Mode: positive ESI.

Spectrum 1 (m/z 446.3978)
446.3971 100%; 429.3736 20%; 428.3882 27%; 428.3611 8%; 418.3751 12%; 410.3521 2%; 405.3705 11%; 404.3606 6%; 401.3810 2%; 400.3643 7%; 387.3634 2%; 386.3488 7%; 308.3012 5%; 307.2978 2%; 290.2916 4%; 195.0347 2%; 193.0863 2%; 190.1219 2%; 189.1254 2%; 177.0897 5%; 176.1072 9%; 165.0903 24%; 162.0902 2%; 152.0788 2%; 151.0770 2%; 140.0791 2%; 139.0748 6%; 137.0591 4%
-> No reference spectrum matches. Ranked ion formulas (unconfirmed): C29H52NO2+ (score 0.90, explains 53%). Losses from the precursor: NH3 to 429.3736, H2O to 428.3882. RT 6.9 min.

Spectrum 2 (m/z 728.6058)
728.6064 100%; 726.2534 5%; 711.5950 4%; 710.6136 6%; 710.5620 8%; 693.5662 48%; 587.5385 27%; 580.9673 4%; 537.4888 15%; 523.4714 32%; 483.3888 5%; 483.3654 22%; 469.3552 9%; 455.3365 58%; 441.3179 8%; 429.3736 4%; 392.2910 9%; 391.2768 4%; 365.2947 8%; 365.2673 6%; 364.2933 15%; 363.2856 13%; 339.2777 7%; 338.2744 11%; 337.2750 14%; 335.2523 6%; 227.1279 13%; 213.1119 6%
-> Ion C42H82NO8+, likely [M+NH4]+ of C42H78O8; structure open. Confidence 0.71. RT 7.0 min.

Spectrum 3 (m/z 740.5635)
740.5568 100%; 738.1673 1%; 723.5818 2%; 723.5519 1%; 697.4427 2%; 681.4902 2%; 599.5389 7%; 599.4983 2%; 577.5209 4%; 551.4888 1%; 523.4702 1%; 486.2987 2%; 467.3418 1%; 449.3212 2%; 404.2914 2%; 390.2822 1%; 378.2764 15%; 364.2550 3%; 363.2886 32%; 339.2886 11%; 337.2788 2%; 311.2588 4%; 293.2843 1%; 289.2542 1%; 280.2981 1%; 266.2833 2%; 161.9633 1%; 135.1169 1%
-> Peaks explained: 378.2764 C19H41NO4P+, 363.2886 C23H39O3+, 339.2886 C21H39O3+. Tentative composition C42H79NO7P+. Class: Glycerophospholipids. Confidence 0.59. RT 7.0 min.

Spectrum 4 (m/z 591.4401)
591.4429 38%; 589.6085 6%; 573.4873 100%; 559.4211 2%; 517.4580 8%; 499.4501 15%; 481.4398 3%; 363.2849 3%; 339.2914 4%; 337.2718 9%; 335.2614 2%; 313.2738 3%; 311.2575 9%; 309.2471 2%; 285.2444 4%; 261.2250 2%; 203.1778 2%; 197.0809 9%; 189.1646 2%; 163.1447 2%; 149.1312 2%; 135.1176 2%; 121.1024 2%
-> Ion formula C34H64KO5+; adduct and structure open. This ion alone may not settle the call. RT 7.1 min.

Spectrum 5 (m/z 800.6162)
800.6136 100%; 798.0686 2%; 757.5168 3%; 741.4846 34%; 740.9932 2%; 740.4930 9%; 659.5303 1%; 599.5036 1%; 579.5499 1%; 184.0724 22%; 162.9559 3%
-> Ion formula C45H87NO8P+; adduct and structure open. RT 7.1 min.

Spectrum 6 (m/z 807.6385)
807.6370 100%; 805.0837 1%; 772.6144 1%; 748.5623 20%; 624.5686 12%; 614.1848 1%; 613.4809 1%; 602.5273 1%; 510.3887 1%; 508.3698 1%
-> Probably SM 40:2;O2, C45H89N2O6P, as [M+Na]+. This scan alone may not settle the call. Confidence 0.84. RT 7.2 min.

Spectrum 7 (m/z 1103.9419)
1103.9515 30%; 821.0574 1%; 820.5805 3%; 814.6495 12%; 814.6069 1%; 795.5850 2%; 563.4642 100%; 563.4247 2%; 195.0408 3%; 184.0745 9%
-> Ion formula C66H128NaO10+; adduct and structure open. This ion alone may not settle the call. RT 7.3 min.

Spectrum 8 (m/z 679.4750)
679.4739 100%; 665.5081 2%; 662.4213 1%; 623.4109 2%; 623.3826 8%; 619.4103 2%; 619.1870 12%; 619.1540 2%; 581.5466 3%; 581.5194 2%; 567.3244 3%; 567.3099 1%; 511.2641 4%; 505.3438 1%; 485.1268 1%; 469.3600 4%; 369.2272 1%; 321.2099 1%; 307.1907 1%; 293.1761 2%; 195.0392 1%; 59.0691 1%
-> Tentative composition C41H68KO5+. This ion alone may not settle the call. RT 7.4 min.

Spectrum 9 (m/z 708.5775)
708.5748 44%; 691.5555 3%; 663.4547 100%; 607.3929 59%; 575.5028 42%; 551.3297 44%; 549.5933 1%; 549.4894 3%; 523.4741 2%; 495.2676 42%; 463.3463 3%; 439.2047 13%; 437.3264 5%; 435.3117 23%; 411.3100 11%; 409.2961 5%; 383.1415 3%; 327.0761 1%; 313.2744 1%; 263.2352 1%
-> Ion formula C42H78NO7+; adduct and structure open. This scan alone may not settle the call. Some main peaks are unassigned, so the spectrum may be mixed. RT 7.5 min.

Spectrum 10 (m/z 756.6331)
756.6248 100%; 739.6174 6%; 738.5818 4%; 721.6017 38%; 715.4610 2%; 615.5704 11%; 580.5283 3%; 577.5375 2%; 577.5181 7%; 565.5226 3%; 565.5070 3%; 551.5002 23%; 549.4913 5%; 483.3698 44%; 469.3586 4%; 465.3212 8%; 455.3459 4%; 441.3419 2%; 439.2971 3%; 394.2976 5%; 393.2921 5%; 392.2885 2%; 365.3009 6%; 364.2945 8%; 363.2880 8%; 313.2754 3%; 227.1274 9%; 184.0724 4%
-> Ion C44H86NO8+, likely [M+NH4]+ of C44H82O8; structure open. Class: Glycerolipids. Confidence 0.87. RT 7.5 min.

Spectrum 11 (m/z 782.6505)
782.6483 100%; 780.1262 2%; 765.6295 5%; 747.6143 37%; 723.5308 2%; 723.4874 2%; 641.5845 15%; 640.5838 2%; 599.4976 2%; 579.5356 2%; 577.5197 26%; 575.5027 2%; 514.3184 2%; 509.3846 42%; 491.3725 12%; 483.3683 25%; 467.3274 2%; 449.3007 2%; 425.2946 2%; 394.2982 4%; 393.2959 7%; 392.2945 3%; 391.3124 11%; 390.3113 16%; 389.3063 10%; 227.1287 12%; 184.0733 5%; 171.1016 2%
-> Fragment formulas: 747.6143 C46H83O7+, 641.5845 C43H77O3+, 577.5197 C37H69O4+, 509.3846 C30H53O6+, 483.3683 C28H51O6+, 227.1287 C12H19O4+. Tentative composition C46H88NO8+. RT 7.6 min.

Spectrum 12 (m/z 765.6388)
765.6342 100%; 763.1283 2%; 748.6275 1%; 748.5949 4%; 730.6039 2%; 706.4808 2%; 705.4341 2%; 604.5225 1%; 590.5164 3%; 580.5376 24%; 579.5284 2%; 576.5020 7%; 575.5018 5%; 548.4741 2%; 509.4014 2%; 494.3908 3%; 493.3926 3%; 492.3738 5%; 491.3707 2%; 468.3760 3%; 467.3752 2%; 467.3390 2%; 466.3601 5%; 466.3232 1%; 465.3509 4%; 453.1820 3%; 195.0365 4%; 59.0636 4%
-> Tentative composition C45H85N2O7+. This ion alone may not settle the call. Confidence 0.72. RT 7.8 min.

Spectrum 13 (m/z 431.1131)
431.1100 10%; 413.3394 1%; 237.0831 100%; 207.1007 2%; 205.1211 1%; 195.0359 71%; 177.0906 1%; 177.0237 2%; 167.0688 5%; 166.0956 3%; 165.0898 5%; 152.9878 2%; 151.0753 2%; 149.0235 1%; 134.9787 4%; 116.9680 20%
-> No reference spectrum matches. Ranked ion formulas (unconfirmed): C21H18F3N4OS+ (score 0.26, explains 97%). RT 7.8 min.

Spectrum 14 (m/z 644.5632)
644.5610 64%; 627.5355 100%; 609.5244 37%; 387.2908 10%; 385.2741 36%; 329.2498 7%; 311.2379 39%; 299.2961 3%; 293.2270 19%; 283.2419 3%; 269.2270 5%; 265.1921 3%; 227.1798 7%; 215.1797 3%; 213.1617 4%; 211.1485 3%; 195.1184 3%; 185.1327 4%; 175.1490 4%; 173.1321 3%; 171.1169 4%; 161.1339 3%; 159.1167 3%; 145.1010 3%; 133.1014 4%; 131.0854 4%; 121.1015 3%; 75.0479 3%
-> Tentative composition C41H74NO4+. RT 7.8 min.

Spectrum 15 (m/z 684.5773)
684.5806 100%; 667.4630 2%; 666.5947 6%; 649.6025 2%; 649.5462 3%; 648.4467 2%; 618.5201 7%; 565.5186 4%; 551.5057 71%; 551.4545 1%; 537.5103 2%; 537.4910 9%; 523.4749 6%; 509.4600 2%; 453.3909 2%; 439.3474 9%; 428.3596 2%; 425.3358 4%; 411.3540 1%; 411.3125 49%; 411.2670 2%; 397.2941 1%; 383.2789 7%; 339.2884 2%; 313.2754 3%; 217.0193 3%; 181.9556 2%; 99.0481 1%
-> Fragment formulas: 565.5186 C36H69O4+, 551.5057 C35H67O4+, 523.4749 C33H63O4+, 411.3125 C24H43O5+, 383.2789 C22H39O5+. Tentative composition C40H78NO7+. RT 7.9 min.

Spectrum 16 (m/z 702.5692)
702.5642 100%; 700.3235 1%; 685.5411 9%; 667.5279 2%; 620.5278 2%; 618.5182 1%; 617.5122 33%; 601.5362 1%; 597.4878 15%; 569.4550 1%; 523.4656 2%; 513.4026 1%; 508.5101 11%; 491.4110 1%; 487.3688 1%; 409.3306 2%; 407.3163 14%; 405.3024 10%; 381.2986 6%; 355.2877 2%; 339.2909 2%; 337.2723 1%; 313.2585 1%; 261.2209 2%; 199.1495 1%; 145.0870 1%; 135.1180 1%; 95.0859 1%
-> Ion formula C43H76NO6+; adduct and structure open. Class: Glycerolipids. This scan alone may not settle the call. Confidence 0.91. RT 7.9 min.

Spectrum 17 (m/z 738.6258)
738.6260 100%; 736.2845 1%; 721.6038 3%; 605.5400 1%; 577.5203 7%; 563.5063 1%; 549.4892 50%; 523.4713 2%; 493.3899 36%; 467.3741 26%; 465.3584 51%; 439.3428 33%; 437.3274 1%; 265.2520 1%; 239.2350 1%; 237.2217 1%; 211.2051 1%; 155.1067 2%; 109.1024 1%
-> Tentative composition C44H84NO7+. RT 7.9 min.

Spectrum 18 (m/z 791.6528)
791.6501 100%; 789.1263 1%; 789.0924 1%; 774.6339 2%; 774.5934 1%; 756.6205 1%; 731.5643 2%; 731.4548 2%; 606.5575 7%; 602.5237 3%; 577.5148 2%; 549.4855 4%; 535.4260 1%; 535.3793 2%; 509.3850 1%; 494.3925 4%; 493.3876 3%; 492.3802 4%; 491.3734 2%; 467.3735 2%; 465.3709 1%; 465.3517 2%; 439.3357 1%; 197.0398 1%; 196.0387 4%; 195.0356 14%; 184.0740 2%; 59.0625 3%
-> Tentative composition C47H87N2O7+. This ion alone may not settle the call. Confidence 0.87. RT 7.9 min.

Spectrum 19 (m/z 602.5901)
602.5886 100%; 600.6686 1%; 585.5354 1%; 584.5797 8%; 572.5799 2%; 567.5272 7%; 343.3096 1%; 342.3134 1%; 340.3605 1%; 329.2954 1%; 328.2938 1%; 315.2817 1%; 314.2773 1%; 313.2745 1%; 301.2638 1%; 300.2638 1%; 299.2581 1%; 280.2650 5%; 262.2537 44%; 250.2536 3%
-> A weak lead: Cer 40:2;O2, C40H77NO3, [M+H-H2O]+. Confidence 0.64. RT 8.0 min.

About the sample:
Sample origin: Homo sapiens
Method: QTOF positive mode
Material: white subcutaneous adipose tissue
Title: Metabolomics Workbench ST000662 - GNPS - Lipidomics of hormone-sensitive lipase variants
Keywords: Metabolomics Workbench, ST000662, MS analysis
